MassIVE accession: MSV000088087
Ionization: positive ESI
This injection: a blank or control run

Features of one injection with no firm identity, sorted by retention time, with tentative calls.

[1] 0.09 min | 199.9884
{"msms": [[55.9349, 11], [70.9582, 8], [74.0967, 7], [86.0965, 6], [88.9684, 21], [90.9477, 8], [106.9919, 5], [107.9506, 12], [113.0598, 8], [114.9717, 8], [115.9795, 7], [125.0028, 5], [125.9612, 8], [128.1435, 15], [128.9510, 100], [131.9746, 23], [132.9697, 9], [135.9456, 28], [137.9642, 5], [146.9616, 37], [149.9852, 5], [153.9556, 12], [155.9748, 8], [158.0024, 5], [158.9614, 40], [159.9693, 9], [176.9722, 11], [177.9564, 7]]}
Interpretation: Likely inorganic or metal-containing ion. Confidence 0.80.

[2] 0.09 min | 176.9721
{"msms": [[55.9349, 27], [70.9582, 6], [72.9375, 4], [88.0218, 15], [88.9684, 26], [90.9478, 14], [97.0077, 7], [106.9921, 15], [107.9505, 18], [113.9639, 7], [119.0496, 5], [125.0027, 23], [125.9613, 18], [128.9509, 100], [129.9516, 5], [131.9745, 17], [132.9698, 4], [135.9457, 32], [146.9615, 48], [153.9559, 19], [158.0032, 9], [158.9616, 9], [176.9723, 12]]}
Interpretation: Likely inorganic or metal-containing ion. Confidence 0.80.

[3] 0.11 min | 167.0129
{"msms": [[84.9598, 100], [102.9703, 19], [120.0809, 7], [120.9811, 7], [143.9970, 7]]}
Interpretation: Likely inorganic or metal-containing ion. Confidence 0.80.

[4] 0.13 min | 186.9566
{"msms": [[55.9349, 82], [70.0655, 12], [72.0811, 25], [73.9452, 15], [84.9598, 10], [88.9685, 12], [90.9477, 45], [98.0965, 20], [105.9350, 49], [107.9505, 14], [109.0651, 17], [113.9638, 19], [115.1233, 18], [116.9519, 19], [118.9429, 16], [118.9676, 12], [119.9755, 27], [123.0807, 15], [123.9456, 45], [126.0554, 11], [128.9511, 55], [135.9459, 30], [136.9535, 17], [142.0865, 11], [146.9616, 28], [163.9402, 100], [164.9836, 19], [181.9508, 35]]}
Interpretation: Likely inorganic or metal-containing ion. Confidence 0.80.

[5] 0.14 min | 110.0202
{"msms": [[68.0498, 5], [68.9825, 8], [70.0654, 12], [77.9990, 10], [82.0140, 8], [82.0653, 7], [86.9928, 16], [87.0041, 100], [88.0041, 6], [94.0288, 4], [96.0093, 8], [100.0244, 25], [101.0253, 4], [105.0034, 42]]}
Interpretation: Likely magnesium adduct ion: MgC2H4N3O+. Confidence 0.91.

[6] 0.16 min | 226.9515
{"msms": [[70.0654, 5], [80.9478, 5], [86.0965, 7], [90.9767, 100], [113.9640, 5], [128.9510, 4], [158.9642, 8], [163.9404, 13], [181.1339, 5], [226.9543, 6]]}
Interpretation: Likely inorganic or metal-containing ion. Confidence 0.80.

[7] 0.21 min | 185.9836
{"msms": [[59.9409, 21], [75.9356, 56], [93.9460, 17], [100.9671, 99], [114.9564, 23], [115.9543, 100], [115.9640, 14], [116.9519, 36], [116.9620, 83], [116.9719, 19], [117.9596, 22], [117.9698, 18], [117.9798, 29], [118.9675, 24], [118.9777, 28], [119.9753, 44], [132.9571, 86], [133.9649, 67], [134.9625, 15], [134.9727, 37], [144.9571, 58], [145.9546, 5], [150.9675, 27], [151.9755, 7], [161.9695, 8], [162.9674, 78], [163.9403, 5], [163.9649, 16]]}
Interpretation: Likely inorganic or metal-containing ion. Confidence 0.80.

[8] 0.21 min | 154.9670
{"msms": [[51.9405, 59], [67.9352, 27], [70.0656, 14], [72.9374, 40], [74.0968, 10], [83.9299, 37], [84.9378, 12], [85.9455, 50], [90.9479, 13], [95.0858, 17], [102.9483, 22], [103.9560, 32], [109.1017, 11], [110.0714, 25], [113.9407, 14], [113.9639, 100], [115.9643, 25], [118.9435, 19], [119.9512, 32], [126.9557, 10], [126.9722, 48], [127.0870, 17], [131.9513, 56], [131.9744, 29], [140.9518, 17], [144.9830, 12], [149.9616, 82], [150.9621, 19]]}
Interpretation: Likely inorganic or metal-containing ion. Confidence 0.80.

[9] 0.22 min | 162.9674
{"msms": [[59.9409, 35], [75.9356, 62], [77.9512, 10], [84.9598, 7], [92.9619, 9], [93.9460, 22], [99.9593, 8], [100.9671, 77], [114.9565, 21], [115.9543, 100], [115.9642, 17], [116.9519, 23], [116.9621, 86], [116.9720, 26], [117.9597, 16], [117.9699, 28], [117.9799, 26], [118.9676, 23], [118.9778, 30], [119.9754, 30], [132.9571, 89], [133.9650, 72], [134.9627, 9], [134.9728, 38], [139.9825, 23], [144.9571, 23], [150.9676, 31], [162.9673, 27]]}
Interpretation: Likely inorganic or metal-containing ion. Confidence 0.80.

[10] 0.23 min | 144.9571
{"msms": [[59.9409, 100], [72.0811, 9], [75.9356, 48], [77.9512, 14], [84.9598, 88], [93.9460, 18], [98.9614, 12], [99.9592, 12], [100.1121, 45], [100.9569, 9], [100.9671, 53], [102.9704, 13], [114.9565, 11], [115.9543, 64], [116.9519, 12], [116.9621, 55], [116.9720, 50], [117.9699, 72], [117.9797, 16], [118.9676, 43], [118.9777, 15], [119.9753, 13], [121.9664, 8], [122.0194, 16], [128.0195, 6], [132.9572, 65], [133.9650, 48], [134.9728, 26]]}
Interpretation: Likely inorganic or metal-containing ion. Confidence 0.80.

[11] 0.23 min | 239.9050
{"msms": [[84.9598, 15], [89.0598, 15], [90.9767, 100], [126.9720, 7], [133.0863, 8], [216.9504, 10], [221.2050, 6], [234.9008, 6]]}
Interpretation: Likely inorganic or metal-containing ion. Confidence 0.80.

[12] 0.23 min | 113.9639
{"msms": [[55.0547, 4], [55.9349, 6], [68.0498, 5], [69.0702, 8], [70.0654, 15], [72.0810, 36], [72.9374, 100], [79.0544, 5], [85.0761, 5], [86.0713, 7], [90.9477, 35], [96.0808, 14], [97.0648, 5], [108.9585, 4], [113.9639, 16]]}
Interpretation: Likely iron adduct ion: FeC2H4NO+. This scan alone may not settle the call. Confidence 0.95.

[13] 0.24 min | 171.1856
{"msms": [[72.0447, 12], [72.0811, 14, "C4H10N+ loss of C6H13N"], [84.9599, 4], [86.0965, 9, "C5H12N+ loss of C5H11N"], [88.9526, 6], [89.0710, 16], [89.9399, 9], [90.9478, 4], [100.1121, 100, "C6H14N+ loss of C4H9N"], [107.9504, 11], [113.1075, 11, "C6H13N2+ loss of C4H10"], [119.9511, 4], [125.9610, 8], [126.9723, 4], [128.1435, 4, "C8H18N+ loss of C2H5N"], [130.9668, 40], [131.9513, 6], [142.1467, 50], [148.9772, 61], [149.9406, 7], [149.9615, 13], [150.0144, 5], [171.1856, 17, "C10H23N2+ (precursor)"]]}
Interpretation: C10H23N2+; most likely C10H22N2 as [M+H]+. No structure assigned. Confidence 0.79.

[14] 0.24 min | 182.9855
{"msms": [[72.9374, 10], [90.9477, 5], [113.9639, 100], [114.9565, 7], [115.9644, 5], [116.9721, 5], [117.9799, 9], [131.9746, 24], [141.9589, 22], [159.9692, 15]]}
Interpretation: Likely inorganic or metal-containing ion. Confidence 0.80.

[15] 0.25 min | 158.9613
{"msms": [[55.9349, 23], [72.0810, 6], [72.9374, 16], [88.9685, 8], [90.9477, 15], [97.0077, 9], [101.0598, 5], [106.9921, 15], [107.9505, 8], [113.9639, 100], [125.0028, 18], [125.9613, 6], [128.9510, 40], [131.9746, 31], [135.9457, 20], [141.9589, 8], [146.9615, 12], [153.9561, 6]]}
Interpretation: Likely inorganic or metal-containing ion. Confidence 0.80.

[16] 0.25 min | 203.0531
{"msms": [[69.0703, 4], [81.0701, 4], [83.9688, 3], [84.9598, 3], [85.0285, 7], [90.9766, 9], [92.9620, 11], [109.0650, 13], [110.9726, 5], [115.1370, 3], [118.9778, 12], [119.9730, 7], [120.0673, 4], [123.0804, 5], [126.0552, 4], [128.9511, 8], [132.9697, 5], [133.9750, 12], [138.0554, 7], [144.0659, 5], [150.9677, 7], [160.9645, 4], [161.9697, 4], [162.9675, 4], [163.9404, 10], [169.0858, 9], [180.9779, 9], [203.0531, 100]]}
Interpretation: Tentative composition C6H12NaO6+. The call may need more than this one scan.

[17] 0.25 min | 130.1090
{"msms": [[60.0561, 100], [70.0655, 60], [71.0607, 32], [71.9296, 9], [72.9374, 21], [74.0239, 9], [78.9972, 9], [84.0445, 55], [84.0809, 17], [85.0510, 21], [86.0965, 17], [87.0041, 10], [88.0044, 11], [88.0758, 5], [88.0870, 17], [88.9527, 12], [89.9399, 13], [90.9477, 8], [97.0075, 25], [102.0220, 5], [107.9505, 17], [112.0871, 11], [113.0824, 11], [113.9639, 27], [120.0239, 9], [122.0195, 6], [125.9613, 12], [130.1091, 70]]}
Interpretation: C4H12N5+; most likely C4H11N5 as [M+H]+. No structure assigned.

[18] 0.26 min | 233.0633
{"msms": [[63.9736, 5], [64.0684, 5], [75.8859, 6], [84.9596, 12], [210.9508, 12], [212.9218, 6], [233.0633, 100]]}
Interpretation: Composition C7H14NaO7+; not identified further. This ion alone may not settle the call.

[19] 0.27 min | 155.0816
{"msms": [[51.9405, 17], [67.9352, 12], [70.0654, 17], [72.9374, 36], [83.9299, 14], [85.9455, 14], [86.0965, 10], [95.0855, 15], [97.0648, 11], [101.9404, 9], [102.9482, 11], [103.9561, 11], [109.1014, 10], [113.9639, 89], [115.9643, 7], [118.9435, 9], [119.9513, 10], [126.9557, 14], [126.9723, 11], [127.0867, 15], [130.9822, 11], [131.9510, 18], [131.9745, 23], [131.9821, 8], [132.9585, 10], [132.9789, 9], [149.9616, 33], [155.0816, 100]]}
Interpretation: C7H11N2O2+; most likely C7H10N2O2 as [M+H]+. No structure assigned. Much of the strong signal is not assigned to this ion.
